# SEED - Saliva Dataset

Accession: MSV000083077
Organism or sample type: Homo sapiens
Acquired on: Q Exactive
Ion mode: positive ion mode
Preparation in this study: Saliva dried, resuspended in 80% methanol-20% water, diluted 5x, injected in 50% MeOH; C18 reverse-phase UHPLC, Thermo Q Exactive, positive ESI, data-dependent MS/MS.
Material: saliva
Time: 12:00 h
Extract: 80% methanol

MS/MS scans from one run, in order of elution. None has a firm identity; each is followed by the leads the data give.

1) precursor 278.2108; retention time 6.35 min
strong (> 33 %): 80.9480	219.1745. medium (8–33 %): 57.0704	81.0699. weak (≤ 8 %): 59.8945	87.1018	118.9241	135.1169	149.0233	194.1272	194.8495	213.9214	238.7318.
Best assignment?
Ion formula probably C17H28NO2+. (p = 0.52).
Peaks: 57.0704 C4H9+; 81.0699 C6H9+ loss of C11H19NO2; 135.1169 C10H15+ loss of C7H13NO2; 219.1745 C15H23O+ loss of C2H5NO

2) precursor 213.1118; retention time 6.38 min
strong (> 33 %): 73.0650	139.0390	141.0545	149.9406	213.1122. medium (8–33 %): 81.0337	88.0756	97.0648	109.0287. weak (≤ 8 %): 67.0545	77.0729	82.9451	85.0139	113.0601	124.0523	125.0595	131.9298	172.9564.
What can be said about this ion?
Likely formula C11H16O4 ([M+H]+, ion C11H17O4+). (p = 0.83).
Peaks: 67.0545 C5H7+ loss of C6H10O4; 73.0650 C4H9O+ loss of C7H8O3; 81.0337 C5H5O+ loss of C6H12O3; 97.0648 C6H9O+ loss of C5H8O3; 109.0287 C6H5O2+ loss of C5H12O2; 125.0595 C7H9O2+ loss of C4H8O2; 139.0390 C7H7O3+ loss of C4H10O; 141.0545 C7H9O3+ loss of C4H8O; 213.1122 C11H17O4+ (precursor)

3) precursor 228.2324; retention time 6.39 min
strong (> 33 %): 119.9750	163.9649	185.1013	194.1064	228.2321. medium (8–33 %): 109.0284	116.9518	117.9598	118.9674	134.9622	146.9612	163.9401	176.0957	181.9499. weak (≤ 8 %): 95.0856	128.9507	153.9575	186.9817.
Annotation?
Reads as inorganic or metal-containing ion. A better scan would help confirm this. (p = 0.78)

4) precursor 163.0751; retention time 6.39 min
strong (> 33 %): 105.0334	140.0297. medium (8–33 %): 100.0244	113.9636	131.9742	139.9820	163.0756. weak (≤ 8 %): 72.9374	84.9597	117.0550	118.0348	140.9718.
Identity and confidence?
Composition C10H11O2+; not identified further.

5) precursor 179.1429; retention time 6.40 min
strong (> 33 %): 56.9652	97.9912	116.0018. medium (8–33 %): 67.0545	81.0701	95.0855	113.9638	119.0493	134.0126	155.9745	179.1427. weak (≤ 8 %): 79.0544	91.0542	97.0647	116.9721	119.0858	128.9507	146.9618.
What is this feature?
Composition C12H19O+; not identified further. A better scan would help confirm this. Much of the strong signal is not assigned to this ion.

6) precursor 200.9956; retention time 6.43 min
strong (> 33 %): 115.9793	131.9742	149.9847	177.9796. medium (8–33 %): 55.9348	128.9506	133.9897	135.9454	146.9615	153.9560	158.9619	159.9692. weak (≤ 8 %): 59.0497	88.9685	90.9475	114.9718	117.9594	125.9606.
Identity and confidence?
Reads as inorganic or metal-containing ion. (p = 0.80)

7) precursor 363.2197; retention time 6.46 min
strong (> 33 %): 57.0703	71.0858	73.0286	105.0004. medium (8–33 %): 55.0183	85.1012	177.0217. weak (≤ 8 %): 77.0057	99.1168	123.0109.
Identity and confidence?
Ion formula probably C18H35O5S+. (p = 0.80).
Chance of each structure for C18H34O5S [M+H]+: CCCCCCCCCCCCOC(=O)CCS(=O)CCC(=O)O (in silico) 0.17; other 0.83
Peaks: 55.0183 C3H3O+; 57.0703 C4H9+; 71.0858 C5H11+; 73.0286 C3H5O2+; 77.0057 C2H5OS+; 85.1012 C6H13+; 99.1168 C7H15+; 105.0004 C3H5O2S+; 177.0217 C6H9O4S+ loss of C12H26O

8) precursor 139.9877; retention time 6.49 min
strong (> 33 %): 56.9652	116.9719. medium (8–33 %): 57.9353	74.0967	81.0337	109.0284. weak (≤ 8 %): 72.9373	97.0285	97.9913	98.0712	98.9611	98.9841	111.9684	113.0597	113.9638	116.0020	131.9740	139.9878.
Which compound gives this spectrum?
Reads as inorganic or metal-containing ion. A better scan would help confirm this. (p = 0.78)
